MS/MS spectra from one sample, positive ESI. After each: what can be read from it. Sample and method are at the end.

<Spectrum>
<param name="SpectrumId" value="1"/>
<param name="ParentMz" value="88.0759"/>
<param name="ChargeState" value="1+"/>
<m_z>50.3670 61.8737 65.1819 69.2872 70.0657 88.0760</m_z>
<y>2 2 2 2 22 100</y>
<label>"" "" "" "" "C4H8N+ (loss of H2O)" "C4H10NO+ (precursor)"</label>
</Spectrum>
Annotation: Composition C4H10NO+; not identified further. May be an in-source fragment. (p = 0.94). It comes off at 25 s. Energy setting: 35.

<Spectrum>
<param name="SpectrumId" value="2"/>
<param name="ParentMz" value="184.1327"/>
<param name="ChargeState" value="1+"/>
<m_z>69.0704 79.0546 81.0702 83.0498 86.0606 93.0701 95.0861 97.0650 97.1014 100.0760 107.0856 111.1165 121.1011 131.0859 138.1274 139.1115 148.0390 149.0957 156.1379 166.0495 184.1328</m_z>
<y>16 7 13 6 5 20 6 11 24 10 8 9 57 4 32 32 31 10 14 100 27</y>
<label>"C5H9+" "C6H7+" "C6H9+" "C5H7O+" "C4H8NO+ (loss of C6H10O)" "C7H9+ (loss of C3H9NO2)" "C7H11+ (loss of C3H7NO2)" "C6H9O+ (loss of C4H9NO)" "C7H13+ (loss of C3H5NO2)" "C5H10NO+ (loss of C5H8O)" "C8H11+ (loss of C2H7NO2)" "C8H15+ (loss of C2H3NO2)" "C9H13+ (loss of CH5NO2)" "C10H11+ (loss of 2 H2O + NH3)" "C9H16N+ (loss of CH2O2)" "C9H15O+ (loss of CH3NO)" "" "C10H13O+ (loss of H2O + NH3)" "C9H18NO+ (loss of CO)" "" "C10H18NO2+ (precursor)"</label>
</Spectrum>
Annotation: Composition C10H18NO2+; not identified further. (p = 1.00). It comes off at 125 s. Energy setting: 35.
Structure candidates, most likely first: azacycloundecane-2,11-dione, O=C1CCCCCCCCC(=O)N1 as [M+H]+: 8% | 10-amino-10-oxodecanoic acid, NC(=O)CCCCCCCCC(=O)O as [M+H-H2O]+: 5% | not listed: 87%

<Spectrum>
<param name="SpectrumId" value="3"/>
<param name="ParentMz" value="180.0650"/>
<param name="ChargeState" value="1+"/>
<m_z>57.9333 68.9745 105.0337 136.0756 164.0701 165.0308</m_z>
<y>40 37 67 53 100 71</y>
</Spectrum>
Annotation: Likely formula C9H9NO3 ([M+H]+, ion C9H10NO3+). It comes off at 165 s. Energy setting: 35.

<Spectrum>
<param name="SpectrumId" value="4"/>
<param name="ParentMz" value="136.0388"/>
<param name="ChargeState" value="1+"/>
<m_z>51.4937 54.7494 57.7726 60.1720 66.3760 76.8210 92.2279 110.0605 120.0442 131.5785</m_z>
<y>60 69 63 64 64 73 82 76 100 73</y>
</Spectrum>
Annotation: Composition C7H6NO2+; not identified further. This ion alone may not settle the call. Much of the strong signal is not assigned to this ion. It comes off at 174 s. Energy setting: 35.

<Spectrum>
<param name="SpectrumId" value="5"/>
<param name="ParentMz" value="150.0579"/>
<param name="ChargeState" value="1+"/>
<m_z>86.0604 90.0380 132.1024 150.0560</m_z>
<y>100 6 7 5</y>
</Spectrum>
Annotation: Low-mass fragments fit 86.0604 C4H8NO+. It comes off at 177 s. Energy setting: 35.

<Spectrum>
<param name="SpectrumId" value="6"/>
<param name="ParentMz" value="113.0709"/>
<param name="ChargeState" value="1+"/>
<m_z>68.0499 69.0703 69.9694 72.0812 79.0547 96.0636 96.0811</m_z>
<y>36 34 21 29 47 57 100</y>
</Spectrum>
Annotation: Precursor loses CH3NO to 68.0499. Low-mass fragments fit 69.0703 C5H9+, 68.0499 C4H6N+. It comes off at 184 s. Energy setting: 35.

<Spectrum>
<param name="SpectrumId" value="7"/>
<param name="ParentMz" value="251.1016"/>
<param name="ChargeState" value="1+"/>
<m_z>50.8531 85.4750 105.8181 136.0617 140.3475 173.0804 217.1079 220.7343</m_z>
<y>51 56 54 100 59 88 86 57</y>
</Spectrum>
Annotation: Best ion formula, uncertain: C7H20N2NaO4S+. This ion alone may not settle the call. Much of the strong signal is not assigned to this ion. It comes off at 187 s. Energy setting: 35.

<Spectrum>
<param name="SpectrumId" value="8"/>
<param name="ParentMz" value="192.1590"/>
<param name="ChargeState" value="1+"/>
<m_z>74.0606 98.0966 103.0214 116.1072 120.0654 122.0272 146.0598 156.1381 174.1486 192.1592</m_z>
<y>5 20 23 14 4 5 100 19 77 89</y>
<label>"C3H8NO+" "C6H12N+ (loss of C3H10O3)" "" "C6H14NO+ (loss of C3H8O2)" "C4H10NO3+ (loss of C5H12)" "" "" "C9H18NO+ (loss of 2 H2O)" "C9H20NO2+ (loss of H2O)" "C9H22NO3+ (precursor)"</label>
</Spectrum>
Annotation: Tentatively Triisopropanolamine, CC(O)CN(CC(C)O)CC(C)O (C9H21NO3, [M+H]+). Class: Organonitrogen compounds. (p = 0.68). It comes off at 213 s. Energy setting: 35.
Structure candidates for C9H21NO3 [M+H]+, most likely first: Triisopropanolamine, CC(O)CN(CC(C)O)CC(C)O: 68% | 1-[bis(2-hydroxypropyl)amino]propan-1-ol, CCC(O)N(CC(C)O)CC(C)O: 4% | not listed: 28%

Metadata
Organism: Mus musculus
Mass spectrometer: Thermo Q Exactive Orbitrap
Material: maternal serum
Health: diabetic pregnancy (hyperglycemic)
Genotype: Akita diabetic dam
Treatment: 13C-glucose infusion of dam for 3 hours
Time: embryonic day 18
Title: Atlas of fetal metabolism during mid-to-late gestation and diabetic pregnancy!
